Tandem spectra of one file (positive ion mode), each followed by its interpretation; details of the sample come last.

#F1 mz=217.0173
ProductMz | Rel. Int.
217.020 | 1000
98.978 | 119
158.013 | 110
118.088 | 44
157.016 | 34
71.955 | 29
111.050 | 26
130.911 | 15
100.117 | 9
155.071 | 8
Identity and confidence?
Reads as iron adduct ion (FeC10H11NO+). Retention 77 s.

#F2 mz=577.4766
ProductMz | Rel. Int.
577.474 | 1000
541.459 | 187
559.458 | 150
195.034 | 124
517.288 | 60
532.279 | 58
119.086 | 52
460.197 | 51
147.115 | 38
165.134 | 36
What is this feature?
Precursor loses 2 H2O to 541.459. Fragments with one fitting formula: 119.086 C9H11+. No confident formula. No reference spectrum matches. Retention 125 s.

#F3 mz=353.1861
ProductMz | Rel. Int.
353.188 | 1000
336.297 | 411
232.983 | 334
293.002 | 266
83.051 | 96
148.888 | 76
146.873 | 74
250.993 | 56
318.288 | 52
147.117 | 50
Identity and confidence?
Best ion formula, uncertain: C21H25N2O3+. This spectrum alone may not be enough to confirm it. Retention 130 s.

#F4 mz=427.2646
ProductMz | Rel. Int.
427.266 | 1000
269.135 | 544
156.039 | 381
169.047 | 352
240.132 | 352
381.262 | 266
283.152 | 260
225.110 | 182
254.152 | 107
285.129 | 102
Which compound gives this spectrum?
Best ion formula, uncertain: C21H40NaO7+. Retention 118 s.
Assigned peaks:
  m/z 169.047 C6H10NaO4+
  m/z 225.110 C10H18NaO4+
  m/z 269.135 C12H22NaO5+
  m/z 283.152 C13H24NaO5+
  m/z 381.262 C20H38NaO5+
  m/z 427.266 precursor

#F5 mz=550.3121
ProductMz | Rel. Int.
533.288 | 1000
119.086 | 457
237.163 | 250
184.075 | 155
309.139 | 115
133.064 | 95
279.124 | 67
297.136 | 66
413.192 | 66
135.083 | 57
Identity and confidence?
Precursor loses NH3 to 533.288. Fragments with one fitting formula: 119.086 C9H11+. Ranked ion formulas (unconfirmed): C32H44N3O3S+, score 0.10. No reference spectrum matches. Retention 109 s.

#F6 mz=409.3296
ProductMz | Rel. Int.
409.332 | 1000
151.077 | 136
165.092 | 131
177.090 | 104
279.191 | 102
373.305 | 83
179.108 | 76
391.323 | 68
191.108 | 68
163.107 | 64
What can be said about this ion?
Precursor loses H2O to 391.323. Fragments with one fitting formula: 163.107 C6H15N2O3+, 151.077 C9H11O2+. Ranked ion formulas (unconfirmed): C21H41N6O2+, score 0.12. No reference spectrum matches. Retention 123 s.

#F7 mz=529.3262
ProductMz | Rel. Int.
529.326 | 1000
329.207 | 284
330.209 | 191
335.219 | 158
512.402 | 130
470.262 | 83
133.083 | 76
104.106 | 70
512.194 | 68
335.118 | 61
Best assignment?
No confident formula. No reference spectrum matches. Retention 127 s.

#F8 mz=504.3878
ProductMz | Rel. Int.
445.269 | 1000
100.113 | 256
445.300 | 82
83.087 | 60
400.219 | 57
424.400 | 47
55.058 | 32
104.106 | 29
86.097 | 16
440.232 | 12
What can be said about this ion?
Fragments with one fitting formula: 100.113 C6H14N+, 83.087 C6H11+. No confident formula. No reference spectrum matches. Retention 117 s.

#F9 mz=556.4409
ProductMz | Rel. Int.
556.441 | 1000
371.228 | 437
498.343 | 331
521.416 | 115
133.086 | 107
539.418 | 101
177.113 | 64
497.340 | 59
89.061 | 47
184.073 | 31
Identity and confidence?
[M+NH4]+ of C28H58O9; a weak lead is Octaethylene glycol monododecyl ether, CCCCCCCCCCCCOCCOCCOCCOCCOCCOCCOCCOCCO or something close to it. Class: Organooxygen compounds. Retention 99 s.
Assigned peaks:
  m/z 89.061 C4H9O2+
  m/z 133.086 C6H13O3+
  m/z 177.113 C8H17O4+
  m/z 371.228 C16H35O9+
  m/z 539.418 C28H59O9+
  m/z 556.441 precursor
Chance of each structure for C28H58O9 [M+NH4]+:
  Octaethylene glycol monododecyl ether, CCCCCCCCCCCCOCCOCCOCCOCCOCCOCCOCCOCCO, p=60%
  CCCCCCCCCCC(C)OCCOCCOCCOCCOCCOCCOCCOCCO (in silico), p=3%
  none of these, p=37%

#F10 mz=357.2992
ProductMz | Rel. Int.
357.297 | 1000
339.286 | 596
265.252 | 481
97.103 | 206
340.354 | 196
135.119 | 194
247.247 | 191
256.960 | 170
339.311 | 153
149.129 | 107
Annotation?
Composition C21H41O4+; not identified further. This scan alone may not settle the call. Retention 78 s.

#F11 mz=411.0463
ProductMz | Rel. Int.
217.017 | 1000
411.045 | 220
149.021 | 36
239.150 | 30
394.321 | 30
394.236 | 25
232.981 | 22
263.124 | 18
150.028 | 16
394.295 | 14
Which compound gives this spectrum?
Ranked ion formulas (unconfirmed): C16H15N2O9S+, score 0.12. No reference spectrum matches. Retention 93 s.

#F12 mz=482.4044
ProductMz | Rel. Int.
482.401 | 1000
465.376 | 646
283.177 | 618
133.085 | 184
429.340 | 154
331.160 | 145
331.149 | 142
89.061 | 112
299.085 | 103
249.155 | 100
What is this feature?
No confident formula. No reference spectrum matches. Retention 96 s.

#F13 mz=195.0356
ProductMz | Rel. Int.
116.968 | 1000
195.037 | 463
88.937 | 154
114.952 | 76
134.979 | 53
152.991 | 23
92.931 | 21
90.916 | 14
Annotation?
Reads as inorganic or metal-containing ion. Retention 80 s.

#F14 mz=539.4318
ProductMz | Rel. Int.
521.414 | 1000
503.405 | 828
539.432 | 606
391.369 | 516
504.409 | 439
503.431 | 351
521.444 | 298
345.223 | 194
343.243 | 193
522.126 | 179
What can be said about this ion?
Best ion formula, uncertain: C32H59O6+. This scan alone may not settle the call. Retention 99 s.

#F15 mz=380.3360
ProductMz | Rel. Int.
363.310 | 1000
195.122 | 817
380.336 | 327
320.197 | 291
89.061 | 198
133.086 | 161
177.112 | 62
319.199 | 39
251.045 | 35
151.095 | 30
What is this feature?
[M+NH4]+ of C20H42O5; probably 3,6,9,12-Tetraoxatetracosan-1-ol, CCCCCCCCCCCCOCCOCCOCCOCCO or a near isomer. Class: Organooxygen compounds. Retention 116 s.
Assigned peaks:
  m/z 195.122 C8H19O5+
  m/z 363.310 C20H43O5+
  m/z 380.336 precursor
Chance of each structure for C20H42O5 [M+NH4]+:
  3,6,9,12-Tetraoxatetracosan-1-ol, CCCCCCCCCCCCOCCOCCOCCOCCO, p=76%
  2-[2-[2-[2-(3-methylundecoxy)ethoxy]ethoxy]ethoxy]ethanol, CCCCCCCCC(C)CCOCCOCCOCCOCCO, p=4%
  none of these, p=20%

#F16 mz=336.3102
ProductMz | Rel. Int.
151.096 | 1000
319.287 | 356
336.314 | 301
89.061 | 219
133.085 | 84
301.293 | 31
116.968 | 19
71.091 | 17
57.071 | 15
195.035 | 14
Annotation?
[M+NH4]+ of C18H38O4; probably Triethylene Glycol Monododecyl Ether, CCCCCCCCCCCCOCCOCCOCCO or a near isomer. Class: Organooxygen compounds. Retention 116 s.
Assigned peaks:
  m/z 151.096 C6H15O4+
  m/z 319.287 C18H39O4+
  m/z 336.314 precursor
Chance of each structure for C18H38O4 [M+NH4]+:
  Triethylene Glycol Monododecyl Ether, CCCCCCCCCCCCOCCOCCOCCO, p=80%
  2-[2-[2-(10-methylundecoxy)ethoxy]ethoxy]ethanol, CC(C)CCCCCCCCCOCCOCCOCCO, p=3%
  none of these, p=17%

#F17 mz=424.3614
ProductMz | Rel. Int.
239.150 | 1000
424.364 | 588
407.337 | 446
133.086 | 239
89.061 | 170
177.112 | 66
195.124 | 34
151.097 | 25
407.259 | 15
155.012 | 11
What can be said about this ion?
[M+NH4]+ of C22H46O6; probably Laureth-5, CCCCCCCCCCCCOCCOCCOCCOCCOCCO or a near isomer. Class: Organooxygen compounds. Retention 108 s.
Assigned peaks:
  m/z 239.150 C10H23O6+
  m/z 407.337 C22H47O6+
  m/z 424.364 precursor
Chance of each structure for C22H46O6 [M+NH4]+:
  Laureth-5, CCCCCCCCCCCCOCCOCCOCCOCCOCCO, p=78%
  CCCCCCCCCCC(C)OCCOCCOCCOCCOCCO, p=4%
  none of these, p=18%

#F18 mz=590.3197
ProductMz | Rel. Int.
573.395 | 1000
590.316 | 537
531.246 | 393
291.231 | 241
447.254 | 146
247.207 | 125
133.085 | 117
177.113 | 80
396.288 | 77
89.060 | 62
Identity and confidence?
Best ion formula, uncertain: C30H50NNaO7P+. Class: Glycerophospholipids. This scan alone may not settle the call. Retention 82 s.
Assigned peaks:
  m/z 247.207 C17H27O+
  m/z 531.246 C27H41NaO7P+
  m/z 590.316 precursor

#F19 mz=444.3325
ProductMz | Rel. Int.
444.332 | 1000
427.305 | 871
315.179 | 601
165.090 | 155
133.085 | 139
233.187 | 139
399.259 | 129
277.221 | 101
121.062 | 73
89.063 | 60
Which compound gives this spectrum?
[M+NH4]+ of C24H42O6, probably CC(C)(C)CC(C)(C)c1ccc(OCCOCCOCCOCCOCCO)cc1. Class: Benzene and substituted derivatives. Retention 76 s.
Assigned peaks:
  m/z 165.090 C10H13O2+
  m/z 315.179 C16H27O6+ (*c1ccc(OCCOCCOCCOCCOCCO)cc1)
  m/z 427.305 C24H43O6+
  m/z 444.332 precursor
Chance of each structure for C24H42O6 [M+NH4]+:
  CC(C)(C)CC(C)(C)c1ccc(OCCOCCOCCOCCOCCO)cc1, p=76%
  none of these, p=24%

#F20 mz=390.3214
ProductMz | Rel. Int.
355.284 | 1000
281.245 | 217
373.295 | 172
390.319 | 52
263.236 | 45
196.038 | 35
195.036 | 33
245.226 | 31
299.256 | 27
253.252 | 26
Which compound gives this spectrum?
C21H44NO5+; most likely C21H40O5 as [M+NH4]+. No structure assigned. Class: Glycerolipids. Retention 78 s.
Assigned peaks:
  m/z 263.236 C18H31O+
  m/z 355.284 C21H39O4+
  m/z 373.295 C21H41O5+
  m/z 390.319 precursor

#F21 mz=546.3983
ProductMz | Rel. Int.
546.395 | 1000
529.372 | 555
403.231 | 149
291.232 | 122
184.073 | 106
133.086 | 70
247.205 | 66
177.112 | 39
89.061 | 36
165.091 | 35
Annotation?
Precursor loses NH3 to 529.372. Ranked ion formulas (unconfirmed): C29H56NO8+, score 0.88. The first would be C29H52O8 as [M+NH4]+. Assuming C29H56NO8+: peaks explained: 529.372 C29H53O8+, 403.231 C20H35O8+, 291.232 C19H31O2+, 247.205 C17H27O+, 165.091 C10H13O2+. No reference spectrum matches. Retention 91 s.

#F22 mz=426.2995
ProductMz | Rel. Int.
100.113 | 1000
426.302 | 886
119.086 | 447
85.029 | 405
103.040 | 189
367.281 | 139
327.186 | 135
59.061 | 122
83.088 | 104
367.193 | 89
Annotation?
Fragments with one fitting formula: 119.086 C9H11+, 100.113 C6H14N+, 85.029 C4H5O2+, 59.061 C2H7N2+. No confident formula. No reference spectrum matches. Retention 98 s.

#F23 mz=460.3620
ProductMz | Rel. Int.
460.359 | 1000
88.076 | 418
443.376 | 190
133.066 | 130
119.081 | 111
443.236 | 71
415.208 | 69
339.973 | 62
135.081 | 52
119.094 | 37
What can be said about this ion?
Fragments with one fitting formula: 119.081 C4H11N2O2+, 88.076 C4H10NO+. No confident formula. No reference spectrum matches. Retention 80 s.

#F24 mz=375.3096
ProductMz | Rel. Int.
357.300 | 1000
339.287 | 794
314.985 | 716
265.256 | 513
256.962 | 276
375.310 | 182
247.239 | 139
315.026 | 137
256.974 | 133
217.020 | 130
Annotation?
Best ion formula, uncertain: C21H43O5+. This ion alone may not settle the call. Retention 78 s.

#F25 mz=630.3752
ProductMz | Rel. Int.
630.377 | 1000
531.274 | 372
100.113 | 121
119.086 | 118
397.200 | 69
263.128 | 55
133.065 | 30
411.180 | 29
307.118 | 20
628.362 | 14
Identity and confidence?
Fragments with one fitting formula: 119.086 C9H11+, 100.113 C6H14N+. Ranked ion formulas (unconfirmed): C32H57NO9P+, score 0.27; C39H52NO6+, score 0.13. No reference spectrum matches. Retention 133 s.

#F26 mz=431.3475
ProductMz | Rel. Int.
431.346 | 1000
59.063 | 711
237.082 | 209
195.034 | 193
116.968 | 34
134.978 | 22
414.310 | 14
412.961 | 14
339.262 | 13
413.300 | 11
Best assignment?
Best ion formula, uncertain: C23H47N2O5+. This ion alone may not settle the call. Some main peaks are unassigned, so the spectrum may be mixed. Retention 76 s.

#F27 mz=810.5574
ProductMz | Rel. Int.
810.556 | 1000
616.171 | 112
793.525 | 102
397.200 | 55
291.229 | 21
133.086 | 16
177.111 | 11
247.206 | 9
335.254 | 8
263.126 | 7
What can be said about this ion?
Best ion formula, uncertain: C41H80NO14+. This scan alone may not settle the call. Retention 77 s.

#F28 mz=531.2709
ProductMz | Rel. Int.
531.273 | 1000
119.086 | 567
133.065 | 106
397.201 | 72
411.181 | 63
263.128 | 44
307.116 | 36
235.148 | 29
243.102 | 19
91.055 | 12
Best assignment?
Best ion formula, uncertain: C33H39O6+. This ion alone may not settle the call. Retention 132 s.
Assigned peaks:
  m/z 119.086 C9H11+
  m/z 133.065 C9H9O+
  m/z 235.148 C18H19+
  m/z 263.128 C15H19O4+
  m/z 307.116 C16H19O6+
  m/z 397.201 C24H29O5+
  m/z 411.181 C24H27O6+
  m/z 531.273 precursor

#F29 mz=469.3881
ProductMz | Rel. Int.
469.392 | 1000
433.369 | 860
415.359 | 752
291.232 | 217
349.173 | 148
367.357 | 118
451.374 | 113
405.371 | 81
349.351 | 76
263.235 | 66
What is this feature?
Precursor loses 2 H2O to 433.369, 3 H2O to 415.359. Ranked ion formulas (unconfirmed): C27H54N2O2P+, score 0.09. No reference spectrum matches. Retention 96 s.

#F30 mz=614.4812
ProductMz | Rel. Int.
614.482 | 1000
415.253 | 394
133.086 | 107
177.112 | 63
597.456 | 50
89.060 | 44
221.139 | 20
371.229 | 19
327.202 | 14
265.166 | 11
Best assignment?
C31H68NO10+; most likely C31H64O10 as [M+NH4]+. No structure assigned. Retention 120 s.
Assigned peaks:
  m/z 89.060 C4H9O2+
  m/z 133.086 C6H13O3+
  m/z 177.112 C8H17O4+
  m/z 221.139 C10H21O5+
  m/z 371.229 C16H35O9+
  m/z 415.253 C18H39O10+
  m/z 597.456 C31H65O10+
  m/z 614.482 precursor
Chance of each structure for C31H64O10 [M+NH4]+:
  CCCCCCCCCCCCCOCCOCCOCCOCCOCCOCCOCCOCCOCCO, p=5%
  CCCCCCCC(CCCCC)OCCOCCOCCOCCOCCOCCOCCOCCOCCO, p=5%
  CCCCCCCCCCCC(C)OCCOCCOCCOCCOCCOCCOCCOCCOCCO (in silico), p=3%
  none of these, p=87%

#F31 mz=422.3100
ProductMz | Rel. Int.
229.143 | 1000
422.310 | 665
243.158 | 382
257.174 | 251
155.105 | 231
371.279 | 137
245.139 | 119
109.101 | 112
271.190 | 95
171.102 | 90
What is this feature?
Best ion formula, uncertain: C21H44NO7+. This ion alone may not settle the call. Retention 118 s.

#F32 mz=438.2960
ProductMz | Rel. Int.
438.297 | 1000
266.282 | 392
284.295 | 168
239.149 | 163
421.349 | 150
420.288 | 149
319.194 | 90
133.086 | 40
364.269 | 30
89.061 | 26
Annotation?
Composition C21H45NO6P+; not identified further. This scan alone may not settle the call. Retention 123 s.

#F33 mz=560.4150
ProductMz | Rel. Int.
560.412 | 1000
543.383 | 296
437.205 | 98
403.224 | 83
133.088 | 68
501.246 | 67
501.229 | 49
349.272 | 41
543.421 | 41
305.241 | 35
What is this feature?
Composition C30H58NO8+; not identified further. This scan alone may not settle the call. Retention 101 s.

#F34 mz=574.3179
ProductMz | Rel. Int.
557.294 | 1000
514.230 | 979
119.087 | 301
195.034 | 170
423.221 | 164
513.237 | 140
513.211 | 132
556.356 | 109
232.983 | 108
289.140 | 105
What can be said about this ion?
Precursor loses NH3 to 557.294. Fragments with one fitting formula: 119.087 C9H11+. No confident formula. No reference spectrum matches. Retention 114 s.

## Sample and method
Source: Homo sapiens
Sample metadata: material: fasted plasma; method: positive mode QTOF; clinical group: healthy control
Title: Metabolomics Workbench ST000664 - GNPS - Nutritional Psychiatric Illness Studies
